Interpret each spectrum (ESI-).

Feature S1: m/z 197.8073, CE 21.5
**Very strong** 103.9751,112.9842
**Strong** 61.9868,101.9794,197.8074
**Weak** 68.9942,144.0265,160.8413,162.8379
Likely inorganic or metal-containing ion. Estimated probability 0.80. The spectrum may be mixed. Elutes at 28.1 min.

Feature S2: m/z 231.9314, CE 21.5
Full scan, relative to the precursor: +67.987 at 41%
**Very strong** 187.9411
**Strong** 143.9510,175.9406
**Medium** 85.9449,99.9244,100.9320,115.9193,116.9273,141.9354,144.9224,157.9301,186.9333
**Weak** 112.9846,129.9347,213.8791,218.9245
Likely inorganic or metal-containing ion. Estimated probability 0.80. Elutes at 28.1 min.

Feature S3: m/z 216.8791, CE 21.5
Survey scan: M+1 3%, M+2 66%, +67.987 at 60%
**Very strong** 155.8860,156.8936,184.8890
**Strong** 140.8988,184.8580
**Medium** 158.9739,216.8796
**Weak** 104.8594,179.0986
Likely inorganic or metal-containing ion. Estimated probability 0.80. Elutes at 28.1 min.

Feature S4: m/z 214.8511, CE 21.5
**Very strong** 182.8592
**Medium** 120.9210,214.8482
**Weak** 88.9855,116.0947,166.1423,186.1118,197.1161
Likely inorganic or metal-containing ion. This scan alone may not settle the call. Estimated probability 0.78. The spectrum may be mixed. Elutes at 28.1 min.

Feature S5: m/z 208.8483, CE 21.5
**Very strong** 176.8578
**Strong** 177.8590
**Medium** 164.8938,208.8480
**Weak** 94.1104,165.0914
Likely inorganic or metal-containing ion. Estimated probability 0.80. Elutes at 28.1 min.

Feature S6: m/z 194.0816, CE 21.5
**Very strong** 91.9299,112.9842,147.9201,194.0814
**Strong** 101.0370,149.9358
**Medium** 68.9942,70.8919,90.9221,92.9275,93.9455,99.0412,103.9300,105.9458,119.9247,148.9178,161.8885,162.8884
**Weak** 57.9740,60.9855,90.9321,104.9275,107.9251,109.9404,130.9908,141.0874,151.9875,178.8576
Likely inorganic or metal-containing ion. Estimated probability 0.80. The spectrum may be mixed. Elutes at 28.1 min.

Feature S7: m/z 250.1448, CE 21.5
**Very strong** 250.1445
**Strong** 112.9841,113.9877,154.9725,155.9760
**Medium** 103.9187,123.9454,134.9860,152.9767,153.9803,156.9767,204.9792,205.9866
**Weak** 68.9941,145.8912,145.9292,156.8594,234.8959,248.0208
Likely inorganic or metal-containing ion. Estimated probability 0.80. The spectrum may be mixed. Elutes at 28.1 min.

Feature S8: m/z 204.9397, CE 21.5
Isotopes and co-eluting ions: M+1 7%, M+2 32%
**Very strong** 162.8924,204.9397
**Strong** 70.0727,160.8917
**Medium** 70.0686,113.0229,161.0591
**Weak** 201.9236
Likely inorganic or metal-containing ion. Estimated probability 0.80. Elutes at 28.1 min.

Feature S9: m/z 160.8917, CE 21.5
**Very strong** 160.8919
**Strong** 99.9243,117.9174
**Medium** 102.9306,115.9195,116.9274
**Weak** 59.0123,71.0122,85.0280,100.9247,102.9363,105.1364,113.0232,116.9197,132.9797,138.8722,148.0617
Likely inorganic or metal-containing ion. Estimated probability 0.80. The spectrum may be mixed. Elutes at 28.1 min.

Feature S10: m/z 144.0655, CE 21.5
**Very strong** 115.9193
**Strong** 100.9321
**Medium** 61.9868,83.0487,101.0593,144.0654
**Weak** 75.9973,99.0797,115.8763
Likely inorganic or metal-containing ion. Estimated probability 0.80. Elutes at 28.1 min.

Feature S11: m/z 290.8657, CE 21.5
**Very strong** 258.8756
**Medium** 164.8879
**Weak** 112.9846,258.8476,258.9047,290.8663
Likely inorganic or metal-containing ion. This scan alone may not settle the call. Estimated probability 0.78. Elutes at 28.1 min.

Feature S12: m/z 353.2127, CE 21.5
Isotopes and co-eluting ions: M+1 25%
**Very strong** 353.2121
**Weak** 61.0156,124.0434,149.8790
Ion formula probably C23H29O3-. This scan alone may not settle the call. Elutes at 28.1 min.

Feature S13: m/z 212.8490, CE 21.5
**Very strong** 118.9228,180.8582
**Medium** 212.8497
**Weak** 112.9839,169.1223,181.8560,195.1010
Likely inorganic or metal-containing ion. Estimated probability 0.80. The spectrum may be mixed. Elutes at 28.1 min.

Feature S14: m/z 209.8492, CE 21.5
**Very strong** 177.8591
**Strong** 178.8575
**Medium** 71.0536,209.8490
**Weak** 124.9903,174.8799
Likely inorganic or metal-containing ion. Estimated probability 0.80. Elutes at 28.1 min.

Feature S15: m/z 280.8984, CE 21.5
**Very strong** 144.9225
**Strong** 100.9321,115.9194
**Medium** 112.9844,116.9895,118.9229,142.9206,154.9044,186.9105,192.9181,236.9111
Likely inorganic or metal-containing ion. Estimated probability 0.80. Elutes at 28.1 min.

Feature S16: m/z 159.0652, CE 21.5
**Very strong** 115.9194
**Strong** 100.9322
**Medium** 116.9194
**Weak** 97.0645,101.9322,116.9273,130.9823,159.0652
Likely inorganic or metal-containing ion. Estimated probability 0.80. The spectrum may be mixed. Elutes at 28.1 min.

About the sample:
Sample origin: Solanum lycopersicum
Mass spectrometer: Thermo Q Exactive Plus Orbitrap
Sample metadata: extract: isopropanol/chloroform/methanol lipid extraction; strain: Moneymaker; method: C30 reversed phase, negative mode; treatment: hypoxia (48 h waterlogging); material: roots; chromatography: Reversed phase; Thermo Accucore C30 (150 x 2.1mm,2.6um)
Title: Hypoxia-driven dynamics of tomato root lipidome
